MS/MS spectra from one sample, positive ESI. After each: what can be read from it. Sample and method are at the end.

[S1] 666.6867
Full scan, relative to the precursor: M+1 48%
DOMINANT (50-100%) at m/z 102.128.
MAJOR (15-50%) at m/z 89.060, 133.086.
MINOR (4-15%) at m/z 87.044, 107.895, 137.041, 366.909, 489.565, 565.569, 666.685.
No annotation. Retention time: 21.9 min. Collision energy 21.

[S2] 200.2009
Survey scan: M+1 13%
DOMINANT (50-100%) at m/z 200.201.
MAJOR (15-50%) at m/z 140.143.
Likely formula C12H25NO ([M+H]+, ion C12H26NO+). Retention time: 21.8 min. Collision energy 21.
Assigned peaks: 200.201: C12H26NO+ (precursor); 140.143: C9H18N+ (loss of C3H8O)

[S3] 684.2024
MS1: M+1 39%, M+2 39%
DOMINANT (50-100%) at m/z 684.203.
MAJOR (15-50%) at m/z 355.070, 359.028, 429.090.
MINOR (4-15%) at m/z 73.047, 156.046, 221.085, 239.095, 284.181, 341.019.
Likely siloxane background ion. Retention time: 21.8 min. Collision energy 21.

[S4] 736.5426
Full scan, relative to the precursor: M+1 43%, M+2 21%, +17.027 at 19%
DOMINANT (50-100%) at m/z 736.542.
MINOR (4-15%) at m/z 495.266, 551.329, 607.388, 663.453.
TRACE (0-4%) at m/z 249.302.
Best ion formula, uncertain: C51H71NNaO+. A better scan would help confirm this. Retention time: 21.8 min. Collision energy 21.
Assigned peaks: 736.542: C51H71NNaO+ (precursor); 663.453: C47H60NaO+ (loss of C4H11N); 551.329: C39H44NaO+ (loss of C12H27N); 495.266: C35H36NaO+

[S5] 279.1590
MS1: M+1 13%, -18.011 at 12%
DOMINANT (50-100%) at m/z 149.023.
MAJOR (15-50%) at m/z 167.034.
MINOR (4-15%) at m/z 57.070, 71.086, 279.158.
[M+H]+ of C16H22O4; best candidate, uncertain: MEHP, CCCCC(CC)COC(=O)c1ccccc1C(=O)O. Retention time: 21.9 min. Collision energy 21.
Candidates for C16H22O4 [M+H]+, with the chance of each: MEHP, CCCCC(CC)COC(=O)c1ccccc1C(=O)O, p=0.67; Octyl hydrogen phthalate, CCCCCCCCOC(=O)c1ccccc1C(=O)O, p=0.04; other, p=0.29
Assigned peaks: 279.158: C16H23O4+ (precursor); 167.034: C8H7O4+ (loss of C8H16); 149.023: C8H5O3+ (loss of C8H18O); 71.086: C5H11+; 57.070: C4H9+

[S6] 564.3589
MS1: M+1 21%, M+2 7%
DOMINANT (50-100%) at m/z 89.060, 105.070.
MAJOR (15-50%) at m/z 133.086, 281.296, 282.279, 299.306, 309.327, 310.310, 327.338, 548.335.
Best ion formula, uncertain: C24H54NO13+. Retention time: 21.9 min. Collision energy 21.
Assigned peaks: 310.310: C20H40NO+; 282.279: C18H36NO+; 133.086: C6H13O3+; 105.070: C8H9+; 89.060: C4H9O2+

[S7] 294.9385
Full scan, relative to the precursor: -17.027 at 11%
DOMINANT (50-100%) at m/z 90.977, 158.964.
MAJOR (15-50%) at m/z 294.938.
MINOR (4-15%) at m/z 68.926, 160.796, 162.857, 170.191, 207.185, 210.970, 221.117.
Probably not a sample metabolite as such: salt cluster ion, C4O4F6Na3+. Retention time: 21.9 min. Collision energy 21.

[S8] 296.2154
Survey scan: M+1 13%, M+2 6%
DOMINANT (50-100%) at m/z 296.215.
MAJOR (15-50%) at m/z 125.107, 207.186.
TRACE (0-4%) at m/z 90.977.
Candidate ion formulas, none certain: C16H30N3S+ (score 0.87, explains 80%). The first would be C16H29N3S as [M+H]+. Assuming C16H30N3S+: peaks explained: 207.186 C13H23N2+, 125.107 C7H13N2+. Retention time: 21.8 min. Collision energy 21.

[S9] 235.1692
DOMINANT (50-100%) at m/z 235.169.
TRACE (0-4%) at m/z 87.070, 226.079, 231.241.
Best ion formula, uncertain: C15H23O2+. A better scan would help confirm this. Retention time: 21.9 min. Collision energy 21.

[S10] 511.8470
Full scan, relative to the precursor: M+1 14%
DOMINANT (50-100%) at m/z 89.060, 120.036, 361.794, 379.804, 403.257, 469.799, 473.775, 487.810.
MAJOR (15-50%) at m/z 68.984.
Likely inorganic or metal-containing ion. Retention time: 21.8 min. Collision energy 21.

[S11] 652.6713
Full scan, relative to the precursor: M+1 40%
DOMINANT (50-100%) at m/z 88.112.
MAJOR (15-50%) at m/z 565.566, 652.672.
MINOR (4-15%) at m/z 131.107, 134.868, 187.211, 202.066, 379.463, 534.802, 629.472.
Candidate ion formulas, none certain: C41H86N3O2+ (score 0.18, explains 43%). Retention time: 21.8 min. Collision energy 21.

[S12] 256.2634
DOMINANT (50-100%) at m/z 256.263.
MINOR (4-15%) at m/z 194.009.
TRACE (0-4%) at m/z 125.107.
The ion is C16H34NO+. Possibly formed in the source. The spectrum may be mixed. Retention time: 21.8 min. Collision energy 21.

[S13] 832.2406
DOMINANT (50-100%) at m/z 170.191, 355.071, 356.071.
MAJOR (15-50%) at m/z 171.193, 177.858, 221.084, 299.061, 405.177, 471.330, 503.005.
Likely siloxane background ion. A better scan would help confirm this. Retention time: 21.8 min. Collision energy 21.

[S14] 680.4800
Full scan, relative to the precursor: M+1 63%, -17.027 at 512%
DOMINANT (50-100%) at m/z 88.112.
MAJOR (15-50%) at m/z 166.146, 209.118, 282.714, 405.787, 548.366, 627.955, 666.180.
The ion is C42H67NO4P+. This ion alone may not settle the call. Retention time: 21.8 min. Collision energy 21.

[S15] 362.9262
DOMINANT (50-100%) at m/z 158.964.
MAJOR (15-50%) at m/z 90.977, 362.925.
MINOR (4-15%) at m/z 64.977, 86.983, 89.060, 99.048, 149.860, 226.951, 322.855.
Probably not a sample metabolite as such: salt cluster ion, C5HO6F6Na4+. Retention time: 21.9 min. Collision energy 21.

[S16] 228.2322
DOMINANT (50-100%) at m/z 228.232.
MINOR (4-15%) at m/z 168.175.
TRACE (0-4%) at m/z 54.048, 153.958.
Best ion formula, uncertain: C14H30NO+. Retention time: 21.8 min. Collision energy 21.
Assigned peaks: 228.232: C14H30NO+ (precursor); 168.175: C11H22N+ (loss of C3H8O)

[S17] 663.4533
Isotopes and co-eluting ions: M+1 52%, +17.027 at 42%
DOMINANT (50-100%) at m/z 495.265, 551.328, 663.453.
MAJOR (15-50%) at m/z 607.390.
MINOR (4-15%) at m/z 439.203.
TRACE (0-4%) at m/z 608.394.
Likely Tris(2,4-di-tert-butylphenyl)phosphate, CC(C)(C)c1ccc(OP(=O)(Oc2ccc(C(C)(C)C)cc2C(C)(C)C)Oc2ccc(C(C)(C)C)cc2C(C)(C)C)c(C(C)(C)C)c1 or a close isomer (C42H63O4P, [M+H]+). Likely class: Organic phosphoric acids and derivatives. Retention time: 21.9 min. Collision energy 21.
Candidates for C42H63O4P [M+H]+, with the chance of each: Tris(2,4-di-tert-butylphenyl)phosphate, CC(C)(C)c1ccc(OP(=O)(Oc2ccc(C(C)(C)C)cc2C(C)(C)C)Oc2ccc(C(C)(C)C)cc2C(C)(C)C)c(C(C)(C)C)c1, p=0.40; tris(3,5-ditert-butylphenyl) phosphate, CC(C)(C)c1cc(OP(=O)(Oc2cc(C(C)(C)C)cc(C(C)(C)C)c2)Oc2cc(C(C)(C)C)cc(C(C)(C)C)c2)cc(C(C)(C)C)c1, p=0.04; other, p=0.56
Assigned peaks: 663.453: C42H64O4P+ (precursor); 607.390: C38H56O4P+ (loss of C4H8); 551.328: C34H48O4P+ (loss of C8H16); 495.265: C30H40O4P+ (loss of C12H24); 439.203: C26H32O4P+

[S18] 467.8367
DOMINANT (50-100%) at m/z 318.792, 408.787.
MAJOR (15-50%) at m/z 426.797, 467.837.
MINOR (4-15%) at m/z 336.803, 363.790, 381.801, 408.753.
Likely inorganic or metal-containing ion. Retention time: 21.8 min. Collision energy 21.

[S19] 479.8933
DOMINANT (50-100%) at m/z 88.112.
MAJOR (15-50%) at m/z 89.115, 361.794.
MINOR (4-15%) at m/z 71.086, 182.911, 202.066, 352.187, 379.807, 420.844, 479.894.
No confident match or formula. The spectrum may be mixed. Retention time: 21.8 min. Collision energy 21.

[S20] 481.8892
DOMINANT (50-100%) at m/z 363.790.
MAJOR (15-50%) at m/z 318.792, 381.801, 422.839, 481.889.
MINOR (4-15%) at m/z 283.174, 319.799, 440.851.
Likely inorganic or metal-containing ion. Retention time: 21.9 min. Collision energy 21.

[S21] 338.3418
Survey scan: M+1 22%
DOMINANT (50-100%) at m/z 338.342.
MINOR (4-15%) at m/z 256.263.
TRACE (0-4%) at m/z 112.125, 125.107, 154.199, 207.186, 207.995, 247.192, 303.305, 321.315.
Likely formula C22H43NO ([M+H]+, ion C22H44NO+). Retention time: 21.8 min. Collision energy 21.
Assigned peaks: 338.342: C22H44NO+ (precursor); 321.315: C22H41O+ (loss of NH3); 303.305: C22H39+ (loss of H2O + NH3); 256.263: C16H34NO+ (loss of C6H10)

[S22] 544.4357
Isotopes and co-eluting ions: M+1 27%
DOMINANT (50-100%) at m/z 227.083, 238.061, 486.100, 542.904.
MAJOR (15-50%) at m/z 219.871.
Best ion formula, uncertain: C34H58NO4+. A better scan would help confirm this. Retention time: 21.8 min. Collision energy 21.

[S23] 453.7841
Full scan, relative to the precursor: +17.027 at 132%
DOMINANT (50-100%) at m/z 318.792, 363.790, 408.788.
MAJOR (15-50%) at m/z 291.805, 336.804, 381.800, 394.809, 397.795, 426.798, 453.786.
Likely inorganic or metal-containing ion. Retention time: 21.8 min. Collision energy 21.

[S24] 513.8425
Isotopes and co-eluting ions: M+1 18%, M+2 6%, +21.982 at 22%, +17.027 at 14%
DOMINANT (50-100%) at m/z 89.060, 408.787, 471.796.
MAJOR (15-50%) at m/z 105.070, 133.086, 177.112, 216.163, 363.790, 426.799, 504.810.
Likely inorganic or metal-containing ion. A better scan would help confirm this. Retention time: 21.9 min. Collision energy 21.

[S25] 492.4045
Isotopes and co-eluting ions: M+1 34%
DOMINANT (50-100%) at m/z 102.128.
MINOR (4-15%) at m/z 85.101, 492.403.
Best ion formula, uncertain: C30H54NO4+. A better scan would help confirm this. Retention time: 21.9 min. Collision energy 21.
Assigned peaks: 492.403: C30H54NO4+ (precursor); 102.128: C6H16N+; 85.101: C6H13+

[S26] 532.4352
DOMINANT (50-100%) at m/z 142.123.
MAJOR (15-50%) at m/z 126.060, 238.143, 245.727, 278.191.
Candidate ion formulas, none certain: C33H58NO4+ (score 0.57, explains 67%). Assuming C33H58NO4+: assigned ions: 278.191 C20H24N+, 238.143 C13H20NO3+, 142.123 C8H16NO+. The spectrum may be mixed. Retention time: 21.9 min. Collision energy 21.

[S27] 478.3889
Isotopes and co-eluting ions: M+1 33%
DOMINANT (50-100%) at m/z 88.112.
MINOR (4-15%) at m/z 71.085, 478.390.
Best ion formula, uncertain: C29H52NO4+. Retention time: 21.8 min. Collision energy 21.
Assigned peaks: 478.390: C29H52NO4+ (precursor); 88.112: C5H14N+; 71.085: C5H11+

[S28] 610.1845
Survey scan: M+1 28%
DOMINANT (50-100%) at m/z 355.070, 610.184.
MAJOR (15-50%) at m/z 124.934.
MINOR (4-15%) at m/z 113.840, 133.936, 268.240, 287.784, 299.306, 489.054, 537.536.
Likely siloxane background ion. A better scan would help confirm this. Retention time: 21.8 min. Collision energy 21.

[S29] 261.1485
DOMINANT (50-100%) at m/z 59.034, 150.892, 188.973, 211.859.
Best ion formula, uncertain: C16H21O3+. This ion alone may not settle the call. Retention time: 21.8 min. Collision energy 21.

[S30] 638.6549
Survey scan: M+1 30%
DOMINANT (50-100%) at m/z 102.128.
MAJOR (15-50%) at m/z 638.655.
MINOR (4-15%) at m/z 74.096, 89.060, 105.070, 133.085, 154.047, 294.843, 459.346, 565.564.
Candidate ion formulas, none certain: C40H84N3O2+ (score 0.18, explains 51%). Retention time: 21.9 min. Collision energy 21.

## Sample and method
Species: Homo sapiens; human cytomegalovirus
Instrument: Thermo Orbitrap Exploris 240
Strain: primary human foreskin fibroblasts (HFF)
Material: cultured primary fibroblast cells
Time: 72 hours post infection
Treatment: HCMV infection with vehicle (water)
Method: positive mode, reversed phase C18
This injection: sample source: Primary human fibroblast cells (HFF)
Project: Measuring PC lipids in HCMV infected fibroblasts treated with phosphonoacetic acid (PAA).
